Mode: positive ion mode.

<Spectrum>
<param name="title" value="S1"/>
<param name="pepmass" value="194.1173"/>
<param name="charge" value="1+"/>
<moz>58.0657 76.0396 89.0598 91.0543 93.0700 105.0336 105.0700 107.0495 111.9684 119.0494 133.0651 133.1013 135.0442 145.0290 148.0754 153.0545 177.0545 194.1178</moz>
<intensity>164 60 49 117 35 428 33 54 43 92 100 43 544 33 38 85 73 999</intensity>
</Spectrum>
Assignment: Best ion formula, uncertain: C11H16NO2+. Eluted at 4.4 min.
Peak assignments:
194.1178 = C11H16NO2+ precursor
148.0754 = C9H10NO+ loss of C2H6O
135.0442 = C8H7O2+ loss of C3H9N
133.1013 = C10H13+ loss of CH3NO2
133.0651 = C9H9O+ loss of C2H7NO
119.0494 = C8H7O+ loss of C3H9NO
107.0495 = C7H7O+ loss of C4H9NO
105.0700 = C8H9+ loss of C3H7NO2
105.0336 = C7H5O+ loss of C4H11NO
93.0700 = C7H9+ loss of C4H7NO2
91.0543 = C7H7+ loss of C4H9NO2
76.0396 = C2H6NO2+ loss of C9H10
58.0657 = C3H8N+ loss of C8H8O2

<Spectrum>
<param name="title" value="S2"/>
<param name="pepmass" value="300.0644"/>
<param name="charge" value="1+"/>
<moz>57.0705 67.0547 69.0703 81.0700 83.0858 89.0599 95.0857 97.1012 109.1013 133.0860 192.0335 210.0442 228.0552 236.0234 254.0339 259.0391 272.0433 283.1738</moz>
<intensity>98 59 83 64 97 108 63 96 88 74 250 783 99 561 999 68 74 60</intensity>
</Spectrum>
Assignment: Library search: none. Candidate ion formulas, none certain: C12H15NO6P+ 0.09. Small ions: 109.1013 C8H13+, 97.1012 C7H13+, 95.0857 C7H11+, 89.0599 C4H9O2+, 83.0858 C6H11+, 81.0700 C6H9+, 69.0703 C5H9+, 67.0547 C5H7+, 57.0705 C4H9+. Eluted at 4.3 min.

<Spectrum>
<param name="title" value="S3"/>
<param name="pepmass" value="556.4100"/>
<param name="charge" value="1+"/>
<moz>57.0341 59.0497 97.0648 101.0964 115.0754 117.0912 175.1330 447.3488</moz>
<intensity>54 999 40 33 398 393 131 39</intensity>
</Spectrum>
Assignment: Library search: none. Candidate ion formulas, none certain: C33H54N3O4+ 0.17. Small ions: 117.0912 C6H13O2+, 115.0754 C6H11O2+, 59.0497 C3H7O+, 57.0341 C3H5O+. Eluted at 4.3 min.

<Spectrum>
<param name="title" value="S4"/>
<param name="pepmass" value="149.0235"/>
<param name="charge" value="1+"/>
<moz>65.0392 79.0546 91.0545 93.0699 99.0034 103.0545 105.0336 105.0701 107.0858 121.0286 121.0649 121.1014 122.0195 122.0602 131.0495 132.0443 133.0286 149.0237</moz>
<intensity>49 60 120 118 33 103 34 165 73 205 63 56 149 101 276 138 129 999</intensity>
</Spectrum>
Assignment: Ion formula C8H5O3+; adduct and structure open. Eluted at 4.4 min.

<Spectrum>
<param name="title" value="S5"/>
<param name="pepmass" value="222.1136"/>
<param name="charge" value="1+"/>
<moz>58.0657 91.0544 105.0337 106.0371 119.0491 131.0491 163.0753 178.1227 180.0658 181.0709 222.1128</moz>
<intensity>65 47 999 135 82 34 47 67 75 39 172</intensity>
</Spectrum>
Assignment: Best ion formula, uncertain: C12H16NO3+. This scan alone may not settle the call. Eluted at 4.3 min.
Peak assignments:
222.1128 = C12H16NO3+ precursor
180.0658 = C9H10NO3+ loss of C3H6
178.1227 = C11H16NO+ loss of CO2
163.0753 = C10H11O2+ loss of C2H5NO
119.0491 = C8H7O+ loss of C4H9NO2
105.0337 = C7H5O+ loss of C5H11NO2
91.0544 = C7H7+ loss of C5H9NO3
58.0657 = C3H8N+ loss of C9H8O3
Candidates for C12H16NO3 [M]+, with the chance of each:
C[N+](C)(C)CC(=O)c1ccc(C(=O)O)cc1 (in silico), p=7%
C[N+](C)(C)C(C(=O)O)C(=O)c1ccccc1 (in silico), p=6%
other, p=87%

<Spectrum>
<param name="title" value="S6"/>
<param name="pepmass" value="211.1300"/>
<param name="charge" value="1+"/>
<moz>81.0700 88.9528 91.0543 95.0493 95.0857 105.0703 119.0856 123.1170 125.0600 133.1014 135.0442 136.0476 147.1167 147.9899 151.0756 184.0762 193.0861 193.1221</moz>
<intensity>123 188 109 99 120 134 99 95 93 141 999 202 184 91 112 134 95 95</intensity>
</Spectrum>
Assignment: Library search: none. No confident formula. Eluted at 4.3 min.

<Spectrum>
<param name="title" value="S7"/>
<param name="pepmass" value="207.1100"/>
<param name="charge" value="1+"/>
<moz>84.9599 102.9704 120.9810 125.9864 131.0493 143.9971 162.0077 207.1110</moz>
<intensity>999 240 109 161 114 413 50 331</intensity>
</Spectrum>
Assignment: Best ion formula, uncertain: C9H16N2NaO2+. Another ion of the same compound would help confirm this. Some main peaks are unassigned, so the spectrum may be mixed. Eluted at 4.3 min.

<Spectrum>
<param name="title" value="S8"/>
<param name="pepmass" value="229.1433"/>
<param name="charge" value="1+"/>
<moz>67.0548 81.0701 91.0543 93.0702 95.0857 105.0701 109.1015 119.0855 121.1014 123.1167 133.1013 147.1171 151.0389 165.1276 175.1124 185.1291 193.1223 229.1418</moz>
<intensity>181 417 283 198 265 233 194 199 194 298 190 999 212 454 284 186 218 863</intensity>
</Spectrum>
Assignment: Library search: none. No confident formula. Losses from the precursor: 2 H2O to 193.1223, 3 H2O to 175.1124, CH2O2 + H2O to 165.1276. Small ions: 165.1276 C11H17O+, 123.1167 C9H15+, 121.1014 C9H13+, 109.1015 C8H13+, 95.0857 C7H11+, 93.0702 C7H9+, 81.0701 C6H9+, 67.0548 C5H7+. Eluted at 4.4 min.

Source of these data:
MS platform: Q Exactive
This injection: run type: blank; method: C18 positive ESI, Q Exactive
Project: Amerindians UrbanizationGradient
Accession: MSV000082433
